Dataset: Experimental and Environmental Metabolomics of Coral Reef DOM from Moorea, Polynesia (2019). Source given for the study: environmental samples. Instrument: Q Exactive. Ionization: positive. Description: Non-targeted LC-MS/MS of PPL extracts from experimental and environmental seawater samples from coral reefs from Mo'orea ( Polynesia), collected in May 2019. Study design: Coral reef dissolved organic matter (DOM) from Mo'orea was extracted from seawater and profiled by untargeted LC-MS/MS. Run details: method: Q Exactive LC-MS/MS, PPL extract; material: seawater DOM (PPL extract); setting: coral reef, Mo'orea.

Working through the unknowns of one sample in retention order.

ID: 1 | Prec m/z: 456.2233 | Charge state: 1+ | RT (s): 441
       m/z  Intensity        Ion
   99.0442         99  C5H7O2+
  131.0705         63 C6H11O3+
  329.1385         56 C19H21O5+
  343.1544         62 C20H23O5+
  361.1655         75 C20H25O6+ loss of C2H9NO3
  375.1811         53 C21H27O6+ loss of CH7NO3
  389.1582         68
  407.1720         82 C21H27O8+ loss of CH7NO
  421.1834        100
  439.2003         57
Assignment: The ion is C22H34NO9+. Estimated probability 1.00.

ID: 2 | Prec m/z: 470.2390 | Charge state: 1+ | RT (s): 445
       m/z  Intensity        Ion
  315.1597         48
  343.1542         47 C20H23O5+
  357.1701         75 C21H25O5+
  375.1427         48
  375.1813         67 C21H27O6+ loss of C2H9NO3
  389.1990         52
  403.1778         78
  417.1887         78
  421.1960         51
  435.2038        100
Assignment: Likely formula C23H32O9 ([M+NH4]+, ion C23H36NO9+). Estimated probability 0.95.

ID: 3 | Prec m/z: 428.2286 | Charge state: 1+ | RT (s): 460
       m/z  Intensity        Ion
  301.1437         45 C18H21O4+
  315.1595         56 C19H23O4+
  333.1703         66 C19H25O5+ loss of C2H9NO3
  343.1544         47 C20H23O5+ loss of CH11NO3
  347.1859         56 C20H27O5+ loss of CH7NO3
  361.1653         74 C20H25O6+ loss of CH9NO2
  375.1807         59 C21H27O6+ loss of 2 H2O + NH3
  379.1378         44
  379.1760         72 C20H27O7+ loss of CH7NO
  393.1915        100 C21H29O7+ loss of H2O + NH3
Assignment: Likely formula C21H30O8 ([M+NH4]+, ion C21H34NO8+). A better scan would help confirm this. Estimated probability 0.92.

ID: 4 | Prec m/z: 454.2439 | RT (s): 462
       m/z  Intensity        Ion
   99.0442         88  C5H7O2+
  341.1755         50 C21H25O4+
  359.1492         49 C20H23O6+ loss of C3H13NO2
  373.2025         56 C22H29O5+ loss of CH7NO3
  387.1848         50
  401.1969         64 C23H29O6+ loss of 2 H2O + NH3
  405.1467         44
  419.1670         52
  419.2140        100
  437.2201         46
Assignment: The ion is C23H36NO8+. Estimated probability 1.00.

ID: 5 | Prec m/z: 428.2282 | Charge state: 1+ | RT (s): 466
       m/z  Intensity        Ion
  115.0756         62 C6H11O2+
  301.1440         44 C18H21O4+
  315.1597         62 C19H23O4+
  333.1703         66 C19H25O5+ loss of C2H9NO3
  343.1546         42 C20H23O5+ loss of CH11NO3
  347.1864         53 C20H27O5+ loss of CH7NO3
  361.1654         72 C20H25O6+ loss of CH9NO2
  375.1802         56 C21H27O6+ loss of 2 H2O + NH3
  379.1759         69 C20H27O7+ loss of CH7NO
  393.1934        100
Assignment: Likely formula C21H30O8 ([M+NH4]+, ion C21H34NO8+). Estimated probability 0.95.

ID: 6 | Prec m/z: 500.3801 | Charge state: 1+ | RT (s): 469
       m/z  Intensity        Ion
   89.0598          4
   99.0442          4  C5H7O2+
   99.0806          6  C6H11O+
  115.0756         12 C6H11O2+
  117.0912        100 C6H13O2+
  175.1332         45 C9H19O3+
  233.1751         17 C12H25O4+
  433.1846          4
  465.2125          4
  483.3539          8 C24H51O9+ loss of NH3
Assignment: [M+NH4]+ of C24H50O9, probably PPG (8), CC(O)COC(C)COC(C)COC(C)COC(C)COC(C)COC(C)COC(C)CO. Likely class: Organooxygen compounds. Estimated probability 0.74.
Possible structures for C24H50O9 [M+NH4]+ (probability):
PPG (8), CC(O)COC(C)COC(C)COC(C)COC(C)COC(C)COC(C)COC(C)CO, p=0.74
OCCCOCCCOCCCOCCCOCCCOCCCOCCCOCCCO, p=0.05
CC(O)COC(C)COC(C)COC(C)COCC(C)OCC(C)OCC(C)OCC(C)O, p=0.04
other, p=0.17

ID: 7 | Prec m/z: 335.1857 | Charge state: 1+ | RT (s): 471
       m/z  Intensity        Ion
   95.0856         51   C7H11+
  159.1170         35  C12H15+
  173.1327         37  C13H17+
  205.1226         40 C13H17O2+
  243.1386         53 C16H19O2+ loss of C3H8O3
  299.2011         66
  305.2113         46
  317.1752         52 C19H25O4+ loss of H2O
  317.2117        100
  335.1853         57 C19H27O5+ (precursor)
Assignment: The ion is C19H27O5+. Estimated probability 1.00.

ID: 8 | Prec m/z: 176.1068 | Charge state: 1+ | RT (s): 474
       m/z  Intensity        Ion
  120.0808          8 C8H10N+ loss of C3H4O
  148.0758         11 C9H10NO+ loss of C2H4
  176.1064        100 C11H14NO+ (precursor)
Assignment: Likely formula C11H13NO ([M+H]+, ion C11H14NO+). A better scan would help confirm this. Estimated probability 0.82.

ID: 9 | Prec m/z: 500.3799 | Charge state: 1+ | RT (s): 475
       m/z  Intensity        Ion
   99.0806          5  C6H11O+
  101.0963          4
  115.0755         13 C6H11O2+
  117.0912        100 C6H13O2+
  175.1331         43 C9H19O3+
  192.1385          4 C12H18NO+
  233.1750         17 C12H25O4+
  251.1859          4
  291.2171          3
  483.3529          5 C24H51O9+ loss of NH3
Assignment: [M+NH4]+ of C24H50O9, probably PPG (8), CC(O)COC(C)COC(C)COC(C)COC(C)COC(C)COC(C)COC(C)CO. Likely class: Organooxygen compounds. Estimated probability 0.77.
Possible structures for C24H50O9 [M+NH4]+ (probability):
PPG (8), CC(O)COC(C)COC(C)COC(C)COC(C)COC(C)COC(C)COC(C)CO, p=0.77
OCCCOCCCOCCCOCCCOCCCOCCCOCCCOCCCO, p=0.05
CC(O)COC(C)COC(C)COC(C)COCC(C)OCC(C)OCC(C)OCC(C)O, p=0.04
other, p=0.14

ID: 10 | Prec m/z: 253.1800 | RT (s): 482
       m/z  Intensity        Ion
   85.0650         38   C5H9O+
  107.0856         12   C8H11+
  109.0650         16   C7H9O+
  113.0598         17  C6H9O2+
  127.0755         17 C7H11O2+
  151.0756         14 C9H11O2+
  179.0706         25
  197.0811         62
  207.1382        100 C13H19O2+ loss of C2H6O
  221.1176         14
Assignment: Likely formula C15H24O3 ([M+H]+, ion C15H25O3+). Estimated probability 0.81.

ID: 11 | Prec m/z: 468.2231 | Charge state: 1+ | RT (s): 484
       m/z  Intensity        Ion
   95.0858         52   C7H11+
  133.1015         53  C10H13+
  373.1628         60
  387.2191         57
  401.2035         55 C19H31NO8+•
  415.2154         53
  419.1640         56
  433.1826         64
  433.2334        100
  451.1901         61
Assignment: The ion is C23H34NO9+. A better scan would help confirm this. Estimated probability 0.97.

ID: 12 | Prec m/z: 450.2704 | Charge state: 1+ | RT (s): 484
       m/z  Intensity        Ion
   83.0858          7   C6H11+
   97.1013         27   C7H13+
  107.0857          9   C8H11+
  125.0963         42  C8H13O+
  171.1019         15 C9H15O3+
  189.1124         41 C9H17O4+
  227.1282        100 C12H19O4+
  245.1388         45 C12H21O5+
  397.2234         21 C21H33O7+ loss of 2 H2O + NH3
  415.2336         60 C21H35O8+ loss of H2O + NH3
Assignment: Best ion formula, uncertain: C21H40NO9+.

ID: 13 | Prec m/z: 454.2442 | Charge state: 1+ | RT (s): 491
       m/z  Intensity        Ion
  105.0699         57    C8H9+
  138.1279         68
  341.1757         55 C21H25O4+
  359.1856         64 C21H27O5+ loss of C2H9NO3
  373.2031         46
  387.1808         62 C22H27O6+ loss of CH9NO2
  401.1928         49
  405.1977         54
  419.2101        100
  437.2259         46
Assignment: The ion is C23H36NO8+. Estimated probability 1.00.

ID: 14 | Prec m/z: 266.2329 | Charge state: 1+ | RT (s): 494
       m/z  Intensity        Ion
   97.1013          7   C7H13+
   99.0806          1
  101.0963          4  C6H13O+
  115.1119         80 C7H15O+ from *C(C)COCCCC
  117.0911         38 C6H13O2+ from *CC(C)OCC(C)O
  135.1018          1
  173.1539        100 C10H21O2+ from *C(C)COC(C)COCCCC
  175.1331          1
  231.1958          2
  249.2064         62 C13H29O4+ loss of NH3
Assignment: [M+NH4]+ of C13H28O4, probably Tri(propylene glycol) butyl ether, CCCCOCC(C)OCC(C)OCC(C)O. Likely class: Organooxygen compounds. Estimated probability 0.71.
Possible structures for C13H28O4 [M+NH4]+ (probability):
Tri(propylene glycol) butyl ether, CCCCOCC(C)OCC(C)OCC(C)O, p=0.71
3-[3-(3-butoxypropoxy)propoxy]propan-1-ol, CCCCOCCCOCCCOCCCO, p=0.08
other, p=0.21

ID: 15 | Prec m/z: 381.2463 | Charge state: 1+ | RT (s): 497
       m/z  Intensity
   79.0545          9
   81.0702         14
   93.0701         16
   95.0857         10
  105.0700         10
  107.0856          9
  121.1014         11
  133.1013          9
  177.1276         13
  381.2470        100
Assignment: Ranked ion formulas (unconfirmed): C22H37O3S+ (100% of fragment height). Assuming C22H37O3S+: assigned ions: 177.1276 C12H17O+, 133.1013 C10H13+, 121.1014 C9H13+, 107.0856 C8H11+, 105.0700 C8H9+, 95.0857 C7H11+, 93.0701 C7H9+, 81.0702 C6H9+, 79.0545 C6H7+.
